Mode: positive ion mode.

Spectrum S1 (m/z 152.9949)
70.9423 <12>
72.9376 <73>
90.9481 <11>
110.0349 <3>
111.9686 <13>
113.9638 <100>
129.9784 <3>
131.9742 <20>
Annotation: Reads as inorganic or metal-containing ion. Estimated probability 0.80. Retention 6.2 min.

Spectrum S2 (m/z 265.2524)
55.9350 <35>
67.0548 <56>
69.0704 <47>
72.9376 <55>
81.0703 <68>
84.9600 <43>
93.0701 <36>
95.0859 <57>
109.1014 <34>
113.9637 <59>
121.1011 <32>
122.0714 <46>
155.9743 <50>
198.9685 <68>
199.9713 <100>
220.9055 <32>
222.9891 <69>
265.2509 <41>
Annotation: C18H33O+; most likely C18H32O as [M+H]+. No structure assigned. Much of the strong signal is not assigned to this ion. Retention 6.2 min.

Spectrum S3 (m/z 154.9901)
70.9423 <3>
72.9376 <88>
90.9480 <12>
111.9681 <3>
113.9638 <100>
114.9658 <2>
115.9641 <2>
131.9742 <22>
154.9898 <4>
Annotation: Reads as inorganic or metal-containing ion. Estimated probability 0.80. Retention 6.2 min.

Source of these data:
Organism: Mus musculus
MS platform: Q Exactive Plus
Time: 17 days after infection
Strain: C3H/HeJ
Health: healthy
Treatment: uninfected, no treatment
Method: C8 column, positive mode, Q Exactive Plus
Material: liver
Title: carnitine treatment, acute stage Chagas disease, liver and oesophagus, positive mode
